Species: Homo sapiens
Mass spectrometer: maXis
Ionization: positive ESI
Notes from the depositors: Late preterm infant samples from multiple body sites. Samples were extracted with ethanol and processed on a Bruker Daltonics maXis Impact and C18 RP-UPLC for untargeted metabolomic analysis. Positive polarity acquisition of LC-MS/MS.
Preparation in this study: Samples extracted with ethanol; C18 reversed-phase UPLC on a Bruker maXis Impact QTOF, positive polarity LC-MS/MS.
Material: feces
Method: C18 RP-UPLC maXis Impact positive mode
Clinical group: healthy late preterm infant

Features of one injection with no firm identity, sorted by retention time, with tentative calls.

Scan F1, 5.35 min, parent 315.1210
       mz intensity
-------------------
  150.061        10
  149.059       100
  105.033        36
Likely Diethylene glycol dibenzoate, O=C(OCCOCCOC(=O)c1ccccc1)c1ccccc1 (C18H18O5, [M+H]+). This scan alone may not settle the call.
Peak assignments: 149.059: C9H9O2+; 105.033: C7H5O+ benzoyl
Chance of each structure for C18H18O5 [M+H]+: Diethylene glycol dibenzoate, O=C(OCCOCCOC(=O)c1ccccc1)c1ccccc1 0.82; other 0.18

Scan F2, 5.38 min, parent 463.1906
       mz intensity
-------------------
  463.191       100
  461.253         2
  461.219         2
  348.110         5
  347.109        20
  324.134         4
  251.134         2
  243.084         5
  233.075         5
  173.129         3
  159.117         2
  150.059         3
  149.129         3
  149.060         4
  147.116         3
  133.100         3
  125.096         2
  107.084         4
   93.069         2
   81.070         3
C22H32NaO9+; most likely C22H32O9 as [M+Na]+. No structure assigned.
Peak assignments: 463.191: C22H32NaO9+ precursor; 347.109: C16H20NaO7+; 149.060: C9H9O2+; 81.070: C6H9+

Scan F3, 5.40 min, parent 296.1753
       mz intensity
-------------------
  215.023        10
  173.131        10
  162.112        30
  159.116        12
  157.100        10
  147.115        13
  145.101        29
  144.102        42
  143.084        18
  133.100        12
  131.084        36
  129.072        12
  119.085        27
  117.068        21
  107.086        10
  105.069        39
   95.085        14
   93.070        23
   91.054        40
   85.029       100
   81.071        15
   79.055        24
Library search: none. Formula: undetermined. By mass alone: 81.071 C6H9+, 79.055 C6H7+.

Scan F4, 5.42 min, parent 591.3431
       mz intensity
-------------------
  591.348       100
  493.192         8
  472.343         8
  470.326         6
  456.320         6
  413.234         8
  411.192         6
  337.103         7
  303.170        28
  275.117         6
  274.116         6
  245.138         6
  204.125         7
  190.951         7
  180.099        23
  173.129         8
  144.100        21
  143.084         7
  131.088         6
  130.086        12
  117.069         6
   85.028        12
Best ion formula, uncertain: C32H51N2O6S+. This scan alone may not settle the call.
Peak assignments: 591.348: C32H51N2O6S+ precursor; 411.192: C20H31N2O5S+; 303.170: C17H23N2O3+; 275.117: C18H15N2O+; 204.125: C9H18NO4+; 173.129: C8H17N2O2+; 144.100: C7H14NO2+; 143.084: C6H11N2O2+; 131.088: C7H15S+; 130.086: C6H12NO2+; 117.069: C9H9+; 85.028: C4H5O2+

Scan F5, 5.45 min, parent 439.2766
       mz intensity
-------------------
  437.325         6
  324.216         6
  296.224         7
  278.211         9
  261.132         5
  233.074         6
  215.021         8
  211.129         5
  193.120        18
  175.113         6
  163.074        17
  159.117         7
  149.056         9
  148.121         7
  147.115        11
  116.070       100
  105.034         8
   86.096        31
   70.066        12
Best ion formula, uncertain: C23H39N2O6+. This scan alone may not settle the call.
Peak assignments: 324.216: C18H30NO4+; 296.224: C17H30NO3+; 278.211: C17H28NO2+; 261.132: C12H21O6+; 211.129: C7H19N2O5+; 175.113: C12H15O+; 159.117: C12H15+; 149.056: C4H9N2O4+; 147.115: C11H15+; 116.070: C5H10NO2+; 105.034: C7H5O+; 86.096: C5H12N+; 70.066: C4H8N+
Chance of each structure for C23H38N2O6 [M+H]+: CCC(C)C(NC(=O)CC1CCC(=O)C1CCCCCO)C(=O)N1CCCC1C(=O)O (in silico) 0.12; other 0.88

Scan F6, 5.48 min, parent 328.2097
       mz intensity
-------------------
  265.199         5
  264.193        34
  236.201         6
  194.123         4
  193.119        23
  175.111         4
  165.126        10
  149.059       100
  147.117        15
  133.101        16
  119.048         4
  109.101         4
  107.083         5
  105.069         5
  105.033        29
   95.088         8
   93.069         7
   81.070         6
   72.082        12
The ion is C17H30NO5+. This scan alone may not settle the call.
Peak assignments: 236.201: C15H26NO+; 175.111: C12H15O+; 165.126: C11H17O+; 149.059: C9H9O2+; 147.117: C11H15+; 133.101: C10H13+; 119.048: C8H7O+; 109.101: C8H13+; 105.069: C8H9+; 105.033: C7H5O+; 93.069: C7H9+; 81.070: C6H9+; 72.082: C4H10N+

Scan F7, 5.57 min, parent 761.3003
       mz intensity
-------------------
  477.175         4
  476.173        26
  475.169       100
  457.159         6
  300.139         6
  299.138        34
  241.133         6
[M+H]+ of C39H44N4O12; a weak lead is C=CC1=C(C)C(=Cc2[nH]c(Cc3[nH]c(C=C4NC(=O)C(C)=C4C=C)c(C)c3CCC(=O)O)c(CCC(=O)OC3C(O)OC(C(=O)O)C(O)C3O)c2C)NC1=O or something close to it. Likely class: Tetrapyrroles and derivatives.
Peak assignments: 241.133: C15H17N2O+
Chance of each structure for C39H44N4O12 [M+H]+: Bilirubin glucuronide, C=CC1=C(C)C(=Cc2[nH]c(Cc3[nH]c(C=C4NC(=O)C(C)=C4C=C)c(C)c3CCC(=O)O)c(CCC(=O)OC3OC(C(=O)O)C(O)C(O)C3O)c2C)NC1=O 0.22; mono(glucosyluronic acid)bilirubin, C=CC1=C(C)C(=Cc2[nH]c(Cc3[nH]c(C=C4NC(=O)C(C)=C4C=C)c(C)c3CCC(=O)OC3OC(C(=O)O)C(O)C(O)C3O)c(CCC(=O)O)c2C)NC1=O 0.13; C=CC1=C(C)C(=Cc2[nH]c(Cc3[nH]c(C=C4NC(=O)C(C)=C4C=C)c(C)c3CCC(=O)O)c(CCC(=O)OC3C(O)OC(C(=O)O)C(O)C3O)c2C)NC1=O 0.12; C=CC1=C(C)C(=Cc2[nH]c(Cc3[nH]c(C=C4NC(=O)C(C)=C4C=C)c(C)c3CCC(=O)OC3C(O)C(O)OC(C(=O)O)C3O)c(CCC(=O)O)c2C)NC1=O 0.04; C=CC1=C(C)C(=Cc2[nH]c(Cc3[nH]c(C=C4NC(=O)C(C)=C4C=C)c(C)c3CCC(=O)O)c(CCC(=O)OC3C(O)C(O)OC(C(=O)O)C3O)c2C)NC1=O 0.03; other 0.46

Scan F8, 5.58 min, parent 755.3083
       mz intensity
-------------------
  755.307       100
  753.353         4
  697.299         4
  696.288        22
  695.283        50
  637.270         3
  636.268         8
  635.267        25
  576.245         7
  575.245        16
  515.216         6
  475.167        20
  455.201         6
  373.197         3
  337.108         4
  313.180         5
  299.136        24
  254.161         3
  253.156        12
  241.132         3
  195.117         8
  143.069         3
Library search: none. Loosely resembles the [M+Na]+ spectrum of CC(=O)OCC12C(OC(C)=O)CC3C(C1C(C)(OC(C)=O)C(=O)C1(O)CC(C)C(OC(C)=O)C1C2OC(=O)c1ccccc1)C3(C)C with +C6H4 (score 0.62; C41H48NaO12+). Formula: undetermined. Precursor loses C2H4O2 to 695.283, C6H12O6 to 575.245.

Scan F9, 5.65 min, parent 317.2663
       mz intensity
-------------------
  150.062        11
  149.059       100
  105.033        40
C18H37O4+; most likely C18H36O4 as [M+H]+. No structure assigned.

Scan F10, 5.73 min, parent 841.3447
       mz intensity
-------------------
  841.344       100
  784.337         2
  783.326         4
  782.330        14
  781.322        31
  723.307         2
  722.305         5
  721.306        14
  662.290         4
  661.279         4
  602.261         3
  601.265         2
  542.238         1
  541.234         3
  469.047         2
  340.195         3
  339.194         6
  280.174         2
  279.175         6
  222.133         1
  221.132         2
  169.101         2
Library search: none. Formula: undetermined. Precursor loses C2H4O2 to 781.322, C6H12O6 to 661.279.

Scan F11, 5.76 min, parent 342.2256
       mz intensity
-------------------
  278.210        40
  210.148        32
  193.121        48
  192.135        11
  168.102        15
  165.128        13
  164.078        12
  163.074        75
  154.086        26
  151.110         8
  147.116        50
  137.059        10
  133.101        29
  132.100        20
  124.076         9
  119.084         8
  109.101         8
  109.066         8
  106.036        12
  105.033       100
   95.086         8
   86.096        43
Best ion formula, uncertain: C18H32NO5+.
Peak assignments: 278.210: C17H28NO2+; 210.148: C12H20NO2+; 193.121: C12H17O2+; 168.102: C9H14NO2+; 165.128: C11H17O+; 163.074: C10H11O2+; 154.086: C8H12NO2+; 147.116: C11H15+; 137.059: C8H9O2+; 133.101: C10H13+; 124.076: C7H10NO+; 119.084: C9H11+; 109.101: C8H13+; 109.066: C7H9O+; 105.033: C7H5O+; 95.086: C7H11+; 86.096: C5H12N+

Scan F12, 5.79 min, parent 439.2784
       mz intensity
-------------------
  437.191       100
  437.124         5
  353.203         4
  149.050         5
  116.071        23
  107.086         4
Best ion formula, uncertain: C23H39N2O6+. This scan alone may not settle the call. Much of the strong signal is not assigned to this ion.

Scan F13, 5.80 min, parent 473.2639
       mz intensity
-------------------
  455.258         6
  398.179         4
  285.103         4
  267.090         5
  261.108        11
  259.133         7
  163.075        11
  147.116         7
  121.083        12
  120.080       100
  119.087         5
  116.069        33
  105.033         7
C26H37N2O6+; most likely C26H36N2O6 as [M+H]+. No structure assigned. This scan alone may not settle the call.
Peak assignments: 455.258: C26H35N2O5+; 261.108: C10H17N2O6+; 259.133: C16H19O3+; 163.075: C10H11O2+; 147.116: C11H15+; 120.080: C8H10N+; 119.087: C9H11+; 116.069: C5H10NO2+; 105.033: C7H5O+

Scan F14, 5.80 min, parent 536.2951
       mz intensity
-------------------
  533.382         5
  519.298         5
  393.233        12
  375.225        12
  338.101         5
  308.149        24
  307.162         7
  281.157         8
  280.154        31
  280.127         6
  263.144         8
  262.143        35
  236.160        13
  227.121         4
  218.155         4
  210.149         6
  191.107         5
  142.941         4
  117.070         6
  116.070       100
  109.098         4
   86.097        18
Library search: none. Formula: undetermined. By mass alone: 116.070 C5H10NO2+, 86.097 C5H12N+.

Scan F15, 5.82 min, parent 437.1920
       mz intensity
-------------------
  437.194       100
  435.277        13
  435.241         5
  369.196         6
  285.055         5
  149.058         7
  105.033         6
Best ion formula, uncertain: C24H30NaO6+. This scan alone may not settle the call.

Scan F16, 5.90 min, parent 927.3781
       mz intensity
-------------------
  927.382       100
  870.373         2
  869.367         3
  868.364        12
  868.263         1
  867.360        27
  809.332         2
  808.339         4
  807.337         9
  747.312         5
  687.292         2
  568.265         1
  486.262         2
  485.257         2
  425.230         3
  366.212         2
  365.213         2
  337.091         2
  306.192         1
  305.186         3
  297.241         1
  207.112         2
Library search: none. Formula: undetermined. Precursor loses C2H4O2 to 867.360, C6H12O6 to 747.312.

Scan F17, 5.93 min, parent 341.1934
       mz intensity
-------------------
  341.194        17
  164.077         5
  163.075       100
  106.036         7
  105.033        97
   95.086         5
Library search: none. Formula: undetermined.

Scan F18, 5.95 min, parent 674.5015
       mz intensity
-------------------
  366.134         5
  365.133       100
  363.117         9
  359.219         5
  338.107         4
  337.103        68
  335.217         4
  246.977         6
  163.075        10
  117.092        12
Best ion formula, uncertain: C33H72NO12+.

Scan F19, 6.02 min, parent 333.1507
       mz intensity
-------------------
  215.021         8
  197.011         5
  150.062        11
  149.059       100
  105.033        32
[M+NH4]+ of C18H18O5; best candidate, uncertain: Diethylene glycol dibenzoate, O=C(OCCOCCOC(=O)c1ccccc1)c1ccccc1. The selected precursor is its M+1 isotope peak.

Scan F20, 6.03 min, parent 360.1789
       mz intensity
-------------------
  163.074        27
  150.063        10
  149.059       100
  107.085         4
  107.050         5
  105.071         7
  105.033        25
Best ion formula, uncertain: C20H26NO5+.
Peak assignments: 163.074: C10H11O2+; 149.059: C9H9O2+; 107.085: C8H11+; 107.050: C7H7O+; 105.071: C8H9+; 105.033: C7H5O+

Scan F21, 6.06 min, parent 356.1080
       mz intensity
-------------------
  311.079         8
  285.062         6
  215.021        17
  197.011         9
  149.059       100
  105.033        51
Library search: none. Candidate ion formulas, none certain: C14H18N3O8+, score 0.34.

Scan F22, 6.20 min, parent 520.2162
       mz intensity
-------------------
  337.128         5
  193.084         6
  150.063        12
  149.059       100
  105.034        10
C26H34NO10+; most likely C26H30O10 as [M+NH4]+. No structure assigned. This scan alone may not settle the call.
Peak assignments: 337.128: C17H21O7+; 193.084: C11H13O3+; 149.059: C9H9O2+; 105.034: C7H5O+
Chance of each structure for C26H30O10 [M+NH4]+: O=C(CCC(=O)OCCOCCOC(=O)c1ccccc1)OCCOCCOC(=O)c1ccccc1 (in silico) 0.21; other 0.79
